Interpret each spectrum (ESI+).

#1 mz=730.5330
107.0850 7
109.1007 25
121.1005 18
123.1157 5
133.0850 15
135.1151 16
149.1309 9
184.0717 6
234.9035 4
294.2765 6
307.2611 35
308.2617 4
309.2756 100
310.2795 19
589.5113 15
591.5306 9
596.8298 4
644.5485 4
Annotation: Ion formula probably C40H77NO8P+. Retention 17.9 min.
Annotated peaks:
107.0850 C8H11+
109.1007 C8H13+
121.1005 C9H13+
123.1157 C9H15+
135.1151 C10H15+
149.1309 C11H17+
184.0717 C5H15NO4P+
294.2765 C19H36NO+
307.2611 C20H35O2+
309.2756 C20H37O2+
591.5306 C38H71O4+

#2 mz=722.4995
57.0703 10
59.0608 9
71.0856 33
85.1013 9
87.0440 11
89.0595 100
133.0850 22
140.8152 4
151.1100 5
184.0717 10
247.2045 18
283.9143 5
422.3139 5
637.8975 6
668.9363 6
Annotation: [M+NH4]+ of C37H68O12; a weak lead is CCCCCCCCCc1ccc(OCCOCCOCCOCCOCCOCCOCCOCCOCCOCCOCCO)cc1 or something close to it. Retention 17.9 min.
Annotated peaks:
57.0703 C4H9+
71.0856 C5H11+
85.1013 C6H13+
87.0440 C4H7O2+
89.0595 C4H9O2+
133.0850 C6H13O3+
151.1100 C10H15O+
184.0717 C9H12O4+•
247.2045 C17H27O+
Ranked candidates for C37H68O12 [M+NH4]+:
0.37 CCCCCCCCCc1ccc(OCCOCCOCCOCCOCCOCCOCCOCCOCCOCCOCCO)cc1
0.11 CCCCCCC(C)(C)c1ccc(OCCOCCOCCOCCOCCOCCOCCOCCOCCOCCOCCO)cc1
0.06 CCC(C)CCC(CC)c1ccc(OCCOCCOCCOCCOCCOCCOCCOCCOCCOCCOCCO)cc1
0.46 none of these

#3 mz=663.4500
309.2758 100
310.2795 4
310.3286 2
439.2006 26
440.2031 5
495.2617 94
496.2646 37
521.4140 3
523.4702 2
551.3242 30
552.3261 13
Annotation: Ion formula probably C42H64O4P+. Retention 17.9 min.

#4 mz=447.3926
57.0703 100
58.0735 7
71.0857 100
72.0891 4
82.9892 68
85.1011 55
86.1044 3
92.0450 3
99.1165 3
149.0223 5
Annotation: Ion C26H56O3P+, likely [M+H]+ of C26H55O3P; structure open. Retention 17.9 min.
Annotated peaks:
57.0703 C4H9+
71.0857 C5H11+
82.9892 H4O3P+
85.1011 C6H13+
Ranked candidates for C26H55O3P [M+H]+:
0.30 ditridecyl hydrogen phosphite, CCCCCCCCCCCCCOP(O)OCCCCCCCCCCCCC
0.07 bis(11-methyldodecyl) hydrogen phosphite, CC(C)CCCCCCCCCCOP(O)OCCCCCCCCCCC(C)C
0.04 octyl bis(3,5,5-trimethylhexyl) phosphite, CCCCCCCCOP(OCCC(C)CC(C)(C)C)OCCC(C)CC(C)(C)C
0.04 decyl dioctyl phosphite, CCCCCCCCCCOP(OCCCCCCCC)OCCCCCCCC
0.03 CC(C)CCCCCCCOP(OCCCCCC(C)C)OCCCCCC(C)C (in silico)
0.52 none of these

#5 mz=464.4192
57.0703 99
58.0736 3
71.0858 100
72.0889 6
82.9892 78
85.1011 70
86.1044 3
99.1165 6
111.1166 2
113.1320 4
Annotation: By mass alone: 99.1165 C7H15+, 85.1011 C6H13+, 71.0858 C5H11+, 57.0703 C4H9+. Retention 18.0 min.

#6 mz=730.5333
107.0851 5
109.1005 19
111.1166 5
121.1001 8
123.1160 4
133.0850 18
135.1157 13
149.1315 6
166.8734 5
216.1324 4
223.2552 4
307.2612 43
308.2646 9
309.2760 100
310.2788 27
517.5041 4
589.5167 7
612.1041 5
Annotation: Ion formula probably C40H77NO8P+. Retention 18.0 min.
Annotated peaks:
107.0851 C8H11+
109.1005 C8H13+
111.1166 C8H15+
121.1001 C9H13+
123.1160 C9H15+
135.1157 C10H15+
149.1315 C11H17+
307.2612 C20H35O2+
309.2760 C20H37O2+
589.5167 C38H69O4+

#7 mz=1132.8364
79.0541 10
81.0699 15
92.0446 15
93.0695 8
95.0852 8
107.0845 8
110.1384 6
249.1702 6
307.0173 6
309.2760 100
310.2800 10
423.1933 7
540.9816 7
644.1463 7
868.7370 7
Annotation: By mass alone: 107.0845 C8H11+, 95.0852 C7H11+, 93.0695 C7H9+, 81.0699 C6H9+, 79.0541 C6H7+. Retention 17.9 min.

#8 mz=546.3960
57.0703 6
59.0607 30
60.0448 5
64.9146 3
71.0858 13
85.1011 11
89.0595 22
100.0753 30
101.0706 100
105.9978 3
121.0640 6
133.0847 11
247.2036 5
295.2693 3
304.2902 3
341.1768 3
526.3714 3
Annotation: Ion formula C29H56NO8+; adduct and structure open. Some main peaks are unassigned, so the spectrum may be mixed. Retention 18.1 min.

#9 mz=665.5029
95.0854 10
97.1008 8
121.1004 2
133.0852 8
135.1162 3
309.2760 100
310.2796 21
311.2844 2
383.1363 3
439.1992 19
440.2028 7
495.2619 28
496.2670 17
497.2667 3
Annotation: By mass alone: 133.0852 C6H13O3+, 97.1008 C7H13+, 95.0854 C7H11+. Retention 18.0 min.

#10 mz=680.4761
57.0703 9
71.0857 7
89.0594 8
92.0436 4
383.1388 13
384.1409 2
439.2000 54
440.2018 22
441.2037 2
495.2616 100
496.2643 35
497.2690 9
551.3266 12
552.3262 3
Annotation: [M+NH4]+ of C42H63O4P; a weak lead is Tris(2,4-di-tert-butylphenyl)phosphate, CC(C)(C)c1ccc(OP(=O)(Oc2ccc(C(C)(C)C)cc2C(C)(C)C)Oc2ccc(C(C)(C)C)cc2C(C)(C)C)c(C(C)(C)C)c1 or something close to it. Retention 17.9 min.
Annotated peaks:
57.0703 C4H9+
71.0857 C5H11+
383.1388 C22H24O4P+
439.2000 C26H32O4P+
495.2616 C30H40O4P+
551.3266 C34H48O4P+
Ranked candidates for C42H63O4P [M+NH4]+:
0.46 Tris(2,4-di-tert-butylphenyl)phosphate, CC(C)(C)c1ccc(OP(=O)(Oc2ccc(C(C)(C)C)cc2C(C)(C)C)Oc2ccc(C(C)(C)C)cc2C(C)(C)C)c(C(C)(C)C)c1
0.03 tris(3,5-ditert-butylphenyl) phosphate, CC(C)(C)c1cc(OP(=O)(Oc2cc(C(C)(C)C)cc(C(C)(C)C)c2)Oc2cc(C(C)(C)C)cc(C(C)(C)C)c2)cc(C(C)(C)C)c1
0.51 none of these

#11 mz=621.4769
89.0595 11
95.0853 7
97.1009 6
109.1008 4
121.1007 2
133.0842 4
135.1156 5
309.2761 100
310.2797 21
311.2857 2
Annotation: By mass alone: 97.1009 C7H13+, 95.0853 C7H11+, 89.0595 C4H9O2+. Retention 18.0 min.

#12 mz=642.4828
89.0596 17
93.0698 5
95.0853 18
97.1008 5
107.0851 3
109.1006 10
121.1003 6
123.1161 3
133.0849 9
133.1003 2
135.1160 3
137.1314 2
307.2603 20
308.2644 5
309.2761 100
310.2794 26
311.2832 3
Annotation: By mass alone: 121.1003 C9H13+, 109.1006 C8H13+, 95.0853 C7H11+, 89.0596 C4H9O2+. Commonly read as 89.0596 (polyethylene glycol unit), though other structures fit. Candidate ion formulas, none certain: C43H64NO3+ (80% of fragment height). Retention 18.0 min.

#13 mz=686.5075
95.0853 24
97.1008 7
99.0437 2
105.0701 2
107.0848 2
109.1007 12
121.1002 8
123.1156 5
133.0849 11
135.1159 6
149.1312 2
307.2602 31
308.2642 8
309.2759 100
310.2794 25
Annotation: Candidate ion formulas, none certain: C38H73NO7P+ (80% of fragment height). If right, neutral C38H72NO7P, [M+H]+. Under C38H73NO7P+: fragments: 309.2759 C20H37O2+, 307.2602 C20H35O2+, 135.1159 C10H15+, 123.1156 C9H15+, 121.1002 C9H13+, 109.1007 C8H13+, 97.1008 C7H13+, 95.0853 C7H11+. Retention 18.0 min.

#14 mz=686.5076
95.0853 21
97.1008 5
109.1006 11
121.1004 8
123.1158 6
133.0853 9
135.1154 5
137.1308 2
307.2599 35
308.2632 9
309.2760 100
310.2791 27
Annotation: By mass alone: 135.1154 C10H15+, 133.0853 C6H13O3+, 123.1158 C9H15+, 121.1004 C9H13+, 109.1006 C8H13+, 97.1008 C7H13+, 95.0853 C7H11+. Retention 18.1 min.

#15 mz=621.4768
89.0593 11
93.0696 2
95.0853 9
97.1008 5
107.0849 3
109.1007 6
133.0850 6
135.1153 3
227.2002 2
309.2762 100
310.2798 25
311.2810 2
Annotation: By mass alone: 109.1007 C8H13+, 97.1008 C7H13+, 95.0853 C7H11+, 89.0593 C4H9O2+. Retention 17.9 min.

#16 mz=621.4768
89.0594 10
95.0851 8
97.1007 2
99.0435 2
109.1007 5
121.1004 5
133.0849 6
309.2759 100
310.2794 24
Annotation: By mass alone: 121.1004 C9H13+, 109.1007 C8H13+, 95.0851 C7H11+, 89.0594 C4H9O2+. Retention 17.9 min.

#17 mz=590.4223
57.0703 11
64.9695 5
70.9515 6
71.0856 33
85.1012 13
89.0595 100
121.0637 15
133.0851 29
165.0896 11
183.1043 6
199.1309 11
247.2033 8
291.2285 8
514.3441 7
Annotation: [M+NH4]+ of C31H56O9; a weak lead is CCCCCCCCCc1ccc(OCCOCCOCCOCCOCCOCCOCCOCCO)cc1 or something close to it. Likely class: Phenol ethers. Retention 18.0 min.
Annotated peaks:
57.0703 C4H9+
71.0856 C5H11+
85.1012 C6H13+
121.0637 C8H9O+
165.0896 C10H13O2+
199.1309 C11H19O3+
247.2033 C17H27O+
Ranked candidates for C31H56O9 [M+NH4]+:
0.37 CCCCCCCCCc1ccc(OCCOCCOCCOCCOCCOCCOCCOCCO)cc1
0.07 CCCCCCC(C)(C)c1ccc(OCCOCCOCCOCCOCCOCCOCCOCCO)cc1
0.03 CCC(C)CCC(CC)c1ccc(OCCOCCOCCOCCOCCOCCOCCOCCO)cc1
0.53 none of these

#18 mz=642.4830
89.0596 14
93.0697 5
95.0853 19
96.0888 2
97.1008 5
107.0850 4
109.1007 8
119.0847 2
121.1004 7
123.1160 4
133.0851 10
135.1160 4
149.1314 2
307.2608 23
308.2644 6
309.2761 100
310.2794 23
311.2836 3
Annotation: By mass alone: 133.0851 C6H13O3+, 121.1004 C9H13+, 109.1007 C8H13+, 97.1008 C7H13+, 95.0853 C7H11+, 93.0697 C7H9+, 89.0596 C4H9O2+. Retention 18.0 min.

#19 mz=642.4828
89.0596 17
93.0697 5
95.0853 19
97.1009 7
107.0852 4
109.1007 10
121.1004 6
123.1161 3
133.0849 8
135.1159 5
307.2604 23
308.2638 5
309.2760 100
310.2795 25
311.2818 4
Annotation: By mass alone: 121.1004 C9H13+, 109.1007 C8H13+, 97.1009 C7H13+, 95.0853 C7H11+, 93.0697 C7H9+, 89.0596 C4H9O2+. Commonly read as 89.0596 (polyethylene glycol unit), though other structures fit. Candidate ion formulas, none certain: C43H64NO3+ (82% of fragment height). Retention 18.0 min.

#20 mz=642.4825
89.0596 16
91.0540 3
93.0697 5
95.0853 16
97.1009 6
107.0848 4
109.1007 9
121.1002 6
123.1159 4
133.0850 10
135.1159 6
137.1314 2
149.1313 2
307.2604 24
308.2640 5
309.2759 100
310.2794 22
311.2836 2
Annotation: By mass alone: 135.1159 C10H15+, 121.1002 C9H13+, 109.1007 C8H13+, 97.1009 C7H13+, 95.0853 C7H11+, 89.0596 C4H9O2+. Commonly read as 89.0596 (polyethylene glycol unit), though other structures fit. Candidate ion formulas, none certain: C43H64NO3+ (86% of fragment height). Retention 17.9 min.

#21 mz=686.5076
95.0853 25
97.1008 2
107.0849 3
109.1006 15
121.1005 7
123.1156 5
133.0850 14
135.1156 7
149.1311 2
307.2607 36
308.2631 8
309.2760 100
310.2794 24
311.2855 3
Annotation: Candidate ion formulas, none certain: C38H73NO7P+ (87% of fragment height). If right, neutral C38H72NO7P, [M+H]+. Under C38H73NO7P+: fragment formulas: 309.2760 C20H37O2+, 307.2607 C20H35O2+, 135.1156 C10H15+, 123.1156 C9H15+, 121.1005 C9H13+, 109.1006 C8H13+, 95.0853 C7H11+. Retention 18.0 min.

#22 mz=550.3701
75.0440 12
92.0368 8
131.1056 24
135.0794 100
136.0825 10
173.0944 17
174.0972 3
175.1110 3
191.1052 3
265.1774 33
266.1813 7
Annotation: Tentatively CCCCOCCOCC(O)COc1ccc(C(C)(C)c2ccc(OCC(O)COCCCC)cc2)cc1 (C31H48O7, [M+NH4]+). Likely class: Benzene and substituted derivatives. Retention 18.0 min.
Annotated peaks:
75.0440 C3H7O2+
131.1056 C7H15O2+
135.0794 C9H11O+
173.0944 C12H13O+
265.1774 C16H25O3+
Ranked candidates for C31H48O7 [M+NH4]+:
0.67 CCCCOCCOCC(O)COc1ccc(C(C)(C)c2ccc(OCC(O)COCCCC)cc2)cc1
0.33 none of these

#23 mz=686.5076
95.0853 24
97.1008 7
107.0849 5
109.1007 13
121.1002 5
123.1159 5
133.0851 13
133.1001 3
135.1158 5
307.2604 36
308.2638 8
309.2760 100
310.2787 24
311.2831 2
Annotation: Candidate ion formulas, none certain: C38H73NO7P+ (84% of fragment height). If right, neutral C38H72NO7P, [M+H]+. Under C38H73NO7P+: peaks explained: 309.2760 C20H37O2+, 307.2604 C20H35O2+, 135.1158 C10H15+, 123.1159 C9H15+, 121.1002 C9H13+, 109.1007 C8H13+, 107.0849 C8H11+, 97.1008 C7H13+, 95.0853 C7H11+. Retention 17.9 min.

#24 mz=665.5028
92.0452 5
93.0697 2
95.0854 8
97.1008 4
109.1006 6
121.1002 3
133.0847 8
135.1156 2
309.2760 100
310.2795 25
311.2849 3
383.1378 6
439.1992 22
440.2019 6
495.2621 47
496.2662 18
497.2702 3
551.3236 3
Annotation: By mass alone: 109.1006 C8H13+, 95.0854 C7H11+. Retention 18.0 min.

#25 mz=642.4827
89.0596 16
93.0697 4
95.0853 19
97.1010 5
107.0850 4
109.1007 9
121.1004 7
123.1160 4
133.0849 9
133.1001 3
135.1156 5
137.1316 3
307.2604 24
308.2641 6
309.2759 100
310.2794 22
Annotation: By mass alone: 121.1004 C9H13+, 109.1007 C8H13+, 95.0853 C7H11+, 89.0596 C4H9O2+. Commonly read as 89.0596 (polyethylene glycol unit), though other structures fit. Candidate ion formulas, none certain: C43H64NO3+ (86% of fragment height). Retention 18.0 min.

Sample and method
Organism: Theonella swinhoei
Mass spectrometer: Q Exactive
Sample metadata: strain: yellow chemotype
Title: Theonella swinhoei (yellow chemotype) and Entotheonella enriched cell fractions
